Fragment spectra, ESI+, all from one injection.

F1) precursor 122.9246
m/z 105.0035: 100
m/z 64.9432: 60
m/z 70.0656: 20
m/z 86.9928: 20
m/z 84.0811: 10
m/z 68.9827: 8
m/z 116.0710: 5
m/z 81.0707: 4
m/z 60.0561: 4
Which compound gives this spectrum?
Formula: undetermined. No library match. RT = 1.0 min

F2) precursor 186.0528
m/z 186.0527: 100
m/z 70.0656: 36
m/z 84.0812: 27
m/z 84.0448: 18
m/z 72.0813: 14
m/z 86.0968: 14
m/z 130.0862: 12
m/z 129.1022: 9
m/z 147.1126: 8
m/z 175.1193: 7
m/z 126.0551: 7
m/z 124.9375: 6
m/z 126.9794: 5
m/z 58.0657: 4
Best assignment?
Losses from the precursor: C3H9N to 126.9794. Ion C6H13KNO3+, likely [M+K]+ of C6H13NO3; structure open. Another ion of the same compound would help confirm this. RT = 1.1 min

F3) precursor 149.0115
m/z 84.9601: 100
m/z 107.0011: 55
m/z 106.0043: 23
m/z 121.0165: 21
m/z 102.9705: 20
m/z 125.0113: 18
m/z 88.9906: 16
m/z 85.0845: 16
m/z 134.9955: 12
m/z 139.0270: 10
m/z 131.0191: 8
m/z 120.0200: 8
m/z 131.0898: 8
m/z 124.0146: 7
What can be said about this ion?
Losses from the precursor: CO to 121.0165, C2H2O to 107.0011, C2H6O to 102.9705, C2H4O2 to 88.9906. Formula: undetermined. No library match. RT = 0.9 min

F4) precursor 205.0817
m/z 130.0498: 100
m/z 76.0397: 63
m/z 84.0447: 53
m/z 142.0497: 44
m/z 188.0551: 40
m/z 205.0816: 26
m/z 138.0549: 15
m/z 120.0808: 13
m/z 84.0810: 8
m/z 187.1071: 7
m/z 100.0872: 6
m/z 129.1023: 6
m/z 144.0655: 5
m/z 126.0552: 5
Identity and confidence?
Losses from the precursor: NH3 to 188.0551, C2H5NO2 to 130.0498, C5H7NO3 to 76.0397. Likely Glutamylglycine, NC(CCC(=O)NCC(=O)O)C(=O)O (C7H12N2O5, [M+H]+). Class: Carboxylic acids and derivatives. RT = 1.3 min.
Ranked candidates for C7H12N2O5 [M+H]+: 0.72 Glutamylglycine, NC(CCC(=O)NCC(=O)O)C(=O)O | 0.28 other

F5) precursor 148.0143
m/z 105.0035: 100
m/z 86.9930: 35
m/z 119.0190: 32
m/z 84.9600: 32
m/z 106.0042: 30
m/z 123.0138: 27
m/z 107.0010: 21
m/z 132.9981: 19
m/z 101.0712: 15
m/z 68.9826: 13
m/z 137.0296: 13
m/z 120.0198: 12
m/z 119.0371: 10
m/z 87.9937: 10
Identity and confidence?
Formula: undetermined. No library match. RT = 0.8 min

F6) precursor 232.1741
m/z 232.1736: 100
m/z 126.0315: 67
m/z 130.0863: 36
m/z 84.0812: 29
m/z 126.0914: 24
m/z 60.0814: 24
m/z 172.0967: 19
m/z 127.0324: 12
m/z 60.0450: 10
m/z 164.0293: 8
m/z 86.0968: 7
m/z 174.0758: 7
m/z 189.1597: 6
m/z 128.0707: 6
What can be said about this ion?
By mass alone: 86.0968 C5H12N+, 84.0812 C5H10N+, 60.0814 C3H10N+, 60.0450 C2H6NO+. Commonly read as 84.0812 (lysine or pipecolate immonium), though other structures fit. Formula: undetermined. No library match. RT = 1.1 min

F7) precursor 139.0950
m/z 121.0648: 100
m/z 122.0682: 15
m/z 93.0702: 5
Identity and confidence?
Formula: undetermined. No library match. RT = 1.2 min

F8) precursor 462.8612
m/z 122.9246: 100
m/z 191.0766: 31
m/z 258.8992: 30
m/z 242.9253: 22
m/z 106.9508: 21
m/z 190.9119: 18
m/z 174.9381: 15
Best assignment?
Likely inorganic or metal-containing ion. RT = 1.1 min

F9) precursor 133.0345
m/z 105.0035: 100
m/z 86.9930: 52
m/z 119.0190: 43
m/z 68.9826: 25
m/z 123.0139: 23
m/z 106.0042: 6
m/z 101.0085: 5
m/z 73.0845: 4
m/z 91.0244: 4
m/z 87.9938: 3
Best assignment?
Reads as magnesium adduct ion (MgC3H9O4+). RT = 0.7 min

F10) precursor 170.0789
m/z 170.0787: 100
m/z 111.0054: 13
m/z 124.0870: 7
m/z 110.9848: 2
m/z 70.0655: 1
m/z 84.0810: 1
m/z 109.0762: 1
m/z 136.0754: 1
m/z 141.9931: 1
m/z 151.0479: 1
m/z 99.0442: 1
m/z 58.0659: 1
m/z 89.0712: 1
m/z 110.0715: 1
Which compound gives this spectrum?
Losses from the precursor: C3H9N to 111.0054. Tentative composition C6H13NNaO3+. RT = 1.1 min.
Ranked candidates for C6H13NO3 [M+Na]+: 0.11 [(2R)-2-carboxy-2-hydroxyethyl]-trimethylazanium, C[N+](C)(C)CC(O)C(=O)[O-] (in silico) | 0.89 other

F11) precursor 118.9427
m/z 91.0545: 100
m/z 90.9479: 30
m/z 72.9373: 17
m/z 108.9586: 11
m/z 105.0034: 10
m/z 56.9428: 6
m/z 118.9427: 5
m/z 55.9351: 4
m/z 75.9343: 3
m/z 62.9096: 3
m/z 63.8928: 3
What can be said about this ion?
Losses from the precursor: CO to 90.9479, CH2O2 to 72.9373. Formula: undetermined. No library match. RT = 0.1 min

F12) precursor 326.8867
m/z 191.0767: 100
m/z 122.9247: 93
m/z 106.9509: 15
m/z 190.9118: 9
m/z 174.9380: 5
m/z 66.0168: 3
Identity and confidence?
Likely inorganic or metal-containing ion. RT = 1.0 min

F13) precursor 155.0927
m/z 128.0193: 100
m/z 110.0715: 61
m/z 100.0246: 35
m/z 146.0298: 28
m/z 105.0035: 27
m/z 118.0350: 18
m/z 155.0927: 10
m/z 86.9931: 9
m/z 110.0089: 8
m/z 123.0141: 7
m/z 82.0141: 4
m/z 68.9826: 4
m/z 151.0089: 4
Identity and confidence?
Losses from the precursor: CH3NO to 110.0715. By mass alone: 110.0715 C5H8N3+. Commonly read as 110.0715 (histidine immonium), though other structures fit. Formula: undetermined. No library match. RT = 0.8 min

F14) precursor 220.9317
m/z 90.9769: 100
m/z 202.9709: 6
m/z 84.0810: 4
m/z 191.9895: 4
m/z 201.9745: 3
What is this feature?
Likely inorganic or metal-containing ion. RT = 1.0 min

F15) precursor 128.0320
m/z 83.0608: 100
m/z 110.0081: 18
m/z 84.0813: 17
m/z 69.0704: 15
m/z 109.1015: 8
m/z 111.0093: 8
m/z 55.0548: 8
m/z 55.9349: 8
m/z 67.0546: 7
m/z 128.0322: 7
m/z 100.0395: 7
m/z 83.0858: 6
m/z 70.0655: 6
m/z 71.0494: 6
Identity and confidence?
Composition C3H7NNaO3+; not identified further. Another ion of the same compound would help confirm this. Much of the strong signal is not assigned to this ion. RT = 1.1 min

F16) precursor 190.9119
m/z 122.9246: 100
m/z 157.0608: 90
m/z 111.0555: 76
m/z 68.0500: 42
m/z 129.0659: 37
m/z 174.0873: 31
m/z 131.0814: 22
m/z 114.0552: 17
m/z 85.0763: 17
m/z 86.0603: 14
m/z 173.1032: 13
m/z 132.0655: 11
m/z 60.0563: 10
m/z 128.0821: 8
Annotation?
Formula: undetermined. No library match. RT = 1.0 min

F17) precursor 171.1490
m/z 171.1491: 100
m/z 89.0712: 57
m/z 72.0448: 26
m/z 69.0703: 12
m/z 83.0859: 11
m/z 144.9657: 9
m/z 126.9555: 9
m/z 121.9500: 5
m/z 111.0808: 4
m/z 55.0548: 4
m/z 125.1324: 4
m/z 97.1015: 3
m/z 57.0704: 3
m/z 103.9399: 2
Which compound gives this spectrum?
Ion C9H19N2O+, likely [M+H]+ of C9H18N2O; structure open. RT = 0.7 min.
Ranked candidates for C9H18N2O [M+H]+: 0.48 3-Cyclohexyl-1,1-dimethylurea, CN(C)C(=O)NC1CCCCC1 | 0.52 other

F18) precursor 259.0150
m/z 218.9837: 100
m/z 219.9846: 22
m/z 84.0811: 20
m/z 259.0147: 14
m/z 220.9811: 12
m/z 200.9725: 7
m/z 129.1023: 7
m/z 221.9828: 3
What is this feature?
Formula: undetermined. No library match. RT = 0.8 min

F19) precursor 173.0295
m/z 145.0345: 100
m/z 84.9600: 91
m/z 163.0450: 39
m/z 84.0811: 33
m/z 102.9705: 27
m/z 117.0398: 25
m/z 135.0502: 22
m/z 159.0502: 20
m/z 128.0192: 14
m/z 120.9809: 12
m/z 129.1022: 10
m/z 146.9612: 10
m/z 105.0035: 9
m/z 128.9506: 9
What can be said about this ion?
Losses from the precursor: CO to 145.0345. Formula: undetermined. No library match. RT = 0.8 min

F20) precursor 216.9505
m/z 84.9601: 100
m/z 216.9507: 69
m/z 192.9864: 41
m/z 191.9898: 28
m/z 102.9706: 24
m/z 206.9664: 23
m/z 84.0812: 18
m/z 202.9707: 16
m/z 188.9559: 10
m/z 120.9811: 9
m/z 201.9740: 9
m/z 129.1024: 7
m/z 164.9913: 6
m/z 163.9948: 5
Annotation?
Losses from the precursor: CO to 188.9559. Formula: undetermined. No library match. RT = 0.9 min

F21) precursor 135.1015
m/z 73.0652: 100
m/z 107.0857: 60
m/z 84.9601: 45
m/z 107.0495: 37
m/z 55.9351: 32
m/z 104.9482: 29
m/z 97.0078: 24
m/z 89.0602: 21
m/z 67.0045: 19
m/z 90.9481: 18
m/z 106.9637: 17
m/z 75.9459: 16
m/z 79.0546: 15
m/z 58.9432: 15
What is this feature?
Losses from the precursor: C2H6O to 89.0602. Tentatively 2-(2-Ethoxyethoxy)ethanol, CCOCCOCCO or a related isomer (C6H14O3, [M+H]+). Much of the strong signal is not assigned to this ion. RT = 0.1 min

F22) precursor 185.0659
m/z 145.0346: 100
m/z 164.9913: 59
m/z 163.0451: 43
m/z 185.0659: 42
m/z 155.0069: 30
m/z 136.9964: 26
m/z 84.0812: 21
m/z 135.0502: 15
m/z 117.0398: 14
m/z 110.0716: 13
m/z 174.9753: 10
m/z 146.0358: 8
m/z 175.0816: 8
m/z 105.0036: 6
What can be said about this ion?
By mass alone: 110.0716 C5H8N3+. Formula: undetermined. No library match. RT = 0.8 min

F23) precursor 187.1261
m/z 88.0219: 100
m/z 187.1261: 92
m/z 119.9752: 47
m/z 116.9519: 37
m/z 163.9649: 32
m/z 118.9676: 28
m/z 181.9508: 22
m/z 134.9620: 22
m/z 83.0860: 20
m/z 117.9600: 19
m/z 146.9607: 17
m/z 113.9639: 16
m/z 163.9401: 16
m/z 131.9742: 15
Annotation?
Likely inorganic or metal-containing ion. RT = 0.7 min

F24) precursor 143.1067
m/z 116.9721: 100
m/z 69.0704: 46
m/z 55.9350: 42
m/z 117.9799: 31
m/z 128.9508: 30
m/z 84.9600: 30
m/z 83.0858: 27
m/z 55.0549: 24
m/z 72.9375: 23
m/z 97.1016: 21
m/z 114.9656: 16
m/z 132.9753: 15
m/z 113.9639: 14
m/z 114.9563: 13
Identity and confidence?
Losses from the precursor: CH2O2 to 97.1016, C2H4O2 to 83.0858. Ion C8H15O2+, likely [M+H]+ of C8H14O2; structure open. Much of the strong signal is not assigned to this ion. RT = 0.1 min

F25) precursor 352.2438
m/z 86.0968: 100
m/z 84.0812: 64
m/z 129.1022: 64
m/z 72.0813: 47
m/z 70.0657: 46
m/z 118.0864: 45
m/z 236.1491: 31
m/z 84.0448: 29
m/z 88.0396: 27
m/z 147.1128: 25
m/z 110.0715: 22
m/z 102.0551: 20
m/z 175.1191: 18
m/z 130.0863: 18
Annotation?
By mass alone: 129.1022 C6H13N2O+, 86.0968 C5H12N+, 84.0812 C5H10N+, 72.0813 C4H10N+, 70.0657 C4H8N+. Commonly read as 86.0968 (leucine or isoleucine immonium), 84.0812 (lysine or pipecolate immonium), 70.0657 (proline immonium), though other structures fit. Formula: undetermined. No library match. RT = 1.3 min

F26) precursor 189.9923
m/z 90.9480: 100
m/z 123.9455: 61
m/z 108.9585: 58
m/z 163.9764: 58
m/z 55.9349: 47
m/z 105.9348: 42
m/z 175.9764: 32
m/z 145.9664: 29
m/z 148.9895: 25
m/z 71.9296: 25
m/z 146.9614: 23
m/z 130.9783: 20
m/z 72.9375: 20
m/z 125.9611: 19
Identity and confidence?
Likely inorganic or metal-containing ion. RT = 0.3 min

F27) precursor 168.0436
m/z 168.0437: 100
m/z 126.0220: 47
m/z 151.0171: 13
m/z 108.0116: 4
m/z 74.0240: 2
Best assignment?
Losses from the precursor: NH3 to 151.0171. Likely 2-carbamimidamidoethanesulfonic acid, N=C(N)NCCS(=O)(=O)O (C3H9N3O3S, [M+H]+). RT = 1.2 min.
Ranked candidates for C3H9N3O3S [M+H]+: 0.71 2-carbamimidamidoethanesulfonic acid, N=C(N)NCCS(=O)(=O)O | 0.29 other

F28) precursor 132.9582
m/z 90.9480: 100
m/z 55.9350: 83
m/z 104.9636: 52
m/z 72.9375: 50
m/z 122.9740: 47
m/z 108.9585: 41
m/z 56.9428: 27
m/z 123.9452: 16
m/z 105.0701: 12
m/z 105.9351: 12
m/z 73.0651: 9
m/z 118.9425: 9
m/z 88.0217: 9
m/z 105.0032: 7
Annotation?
Likely inorganic or metal-containing ion. RT = 0.4 min

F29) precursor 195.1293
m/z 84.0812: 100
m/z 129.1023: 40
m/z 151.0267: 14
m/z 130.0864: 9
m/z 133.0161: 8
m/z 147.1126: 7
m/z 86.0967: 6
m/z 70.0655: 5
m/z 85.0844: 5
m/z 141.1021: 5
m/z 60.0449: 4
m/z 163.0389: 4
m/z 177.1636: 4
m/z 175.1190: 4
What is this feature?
By mass alone: 86.0967 C5H12N+. Formula: undetermined. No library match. RT = 0.7 min

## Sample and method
Organism or sample type: Pavona decussata
MS platform: ThermoTM Q-ExactiveTM mass spectrometer
Preparation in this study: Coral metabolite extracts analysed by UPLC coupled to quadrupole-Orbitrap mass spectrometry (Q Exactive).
Material: coral
Title: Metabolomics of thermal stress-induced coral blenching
